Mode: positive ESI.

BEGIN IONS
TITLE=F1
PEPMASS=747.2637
144.103 3
201.020 38
203.035 2
217.013 20
219.028 20 C11H7O5+
231.029 91 C12H7O5+
232.032 6
233.044 67
234.048 8
285.076 23 C16H13O5+
286.078 3
287.093 2
299.090 30 C15H16NaO5+
300.098 6
303.087 23 C16H15O6+
304.088 2
317.102 52 C17H17O6+
318.105 11
331.065 2
340.069 6
362.195 3
371.148 7 C19H24NaO6+
372.155 3
385.125 100 C19H22NaO7+
386.131 21
387.135 4
411.141 3
END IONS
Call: Tentative composition C38H44NaO14+. Observed at 350 s.

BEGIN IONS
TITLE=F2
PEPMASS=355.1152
147.045 2 C9H7O2+
193.055 2
224.009 17
225.020 2
242.019 2 C11H7NaO5+•
243.028 1 C13H7O5+
309.074 16 C16H14NaO5+ (C2H6O lost)
310.074 2
355.116 100 precursor
END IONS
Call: [M+Na]+ of C18H20O6; best candidate, uncertain: CCOC(C)(C)C(O)COc1c2occc2cc2ccc(=O)oc12. Observed at 333 s.
Possible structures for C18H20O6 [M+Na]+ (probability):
- 63% CCOC(C)(C)C(O)COc1c2occc2cc2ccc(=O)oc12
- 37% something else

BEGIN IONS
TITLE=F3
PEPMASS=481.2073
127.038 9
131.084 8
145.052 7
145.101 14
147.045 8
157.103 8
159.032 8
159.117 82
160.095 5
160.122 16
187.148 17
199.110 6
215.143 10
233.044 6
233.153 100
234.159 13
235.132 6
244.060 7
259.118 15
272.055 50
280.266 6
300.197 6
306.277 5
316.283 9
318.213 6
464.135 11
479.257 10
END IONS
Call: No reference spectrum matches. No formula scored well. Low-mass fragments fit 159.117 C12H15+, 145.101 C11H13+. Observed at 357 s.

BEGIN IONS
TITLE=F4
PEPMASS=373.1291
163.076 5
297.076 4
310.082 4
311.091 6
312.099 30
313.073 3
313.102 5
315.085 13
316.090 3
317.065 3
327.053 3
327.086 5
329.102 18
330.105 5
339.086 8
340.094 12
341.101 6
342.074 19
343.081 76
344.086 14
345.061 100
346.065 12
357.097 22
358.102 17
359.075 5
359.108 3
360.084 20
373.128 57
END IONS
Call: Likely formula C20H20O7 ([M+H]+, ion C20H21O7+). Observed at 330 s.

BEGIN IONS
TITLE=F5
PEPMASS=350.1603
159.044 5 C10H7O2+
173.025 10
185.025 7
199.038 6
199.085 4
201.018 41
202.022 10
203.034 100 C11H7O4+
204.038 13
213.090 5
227.073 11
241.091 7
269.082 30 C16H13O4+ (C2H11NO2 lost)
270.084 7
282.096 4
END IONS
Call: [M+NH4]+ of C18H20O6; best candidate, uncertain: CCOC(C)(C)C(O)COc1c2occc2cc2ccc(=O)oc12. Likely class: Coumarins and derivatives. Observed at 336 s.
Possible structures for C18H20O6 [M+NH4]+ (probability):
- 56% CCOC(C)(C)C(O)COc1c2occc2cc2ccc(=O)oc12
- 44% something else

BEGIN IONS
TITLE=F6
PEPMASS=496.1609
258.077 39 C14H12NO4+
259.079 7
286.071 100 C15H12NO5+
287.074 22
288.083 5
328.081 3
478.151 6 C26H24NO8+ (H2O lost)
479.156 3
496.161 41 precursor
END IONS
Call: Likely formula C26H25NO9 ([M+H]+, ion C26H26NO9+). Observed at 360 s.
Possible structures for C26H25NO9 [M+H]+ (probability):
- 14% COc1cc(O)c2c(=O)c3ccc4c(c3n(C)c2c1)OC(CO)C(c1cc(OC)c(O)c(OC)c1)O4 (in silico)
- 86% something else

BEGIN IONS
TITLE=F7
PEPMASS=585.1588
111.005 12 C3H4NaO3+
125.021 36 C4H6NaO3+
126.026 2
147.044 3
153.016 2
169.010 9 C5H6NaO5+
170.019 100
171.022 6
203.106 2
215.018 4
217.012 3
221.118 3
238.994 6
240.002 3
241.032 7 C8H10NaO7+
257.008 2
283.080 2
300.083 3
325.069 4
516.089 28 C22H21NaO13+•
517.091 18
518.098 4
585.158 21 precursor
END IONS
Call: Tentative composition C27H30NaO13+. Observed at 337 s.

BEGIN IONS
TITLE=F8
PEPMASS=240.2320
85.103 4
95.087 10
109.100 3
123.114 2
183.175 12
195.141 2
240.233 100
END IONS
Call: The ion is C15H30NO+. May be an in-source fragment. Observed at 342 s.

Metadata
Source given for the study: food metagenome
MS platform: maXis
Study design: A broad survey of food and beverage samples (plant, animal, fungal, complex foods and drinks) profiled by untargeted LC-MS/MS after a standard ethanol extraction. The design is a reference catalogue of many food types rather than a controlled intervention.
Setting: solid material, frozen
Material: Lemon_peel
Method: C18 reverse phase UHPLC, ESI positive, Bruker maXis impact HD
Extract: ethanol-water (19:1)
Food category: food_source_plant
Title: GFOP - Food - Beverage - Data set 1
Keywords: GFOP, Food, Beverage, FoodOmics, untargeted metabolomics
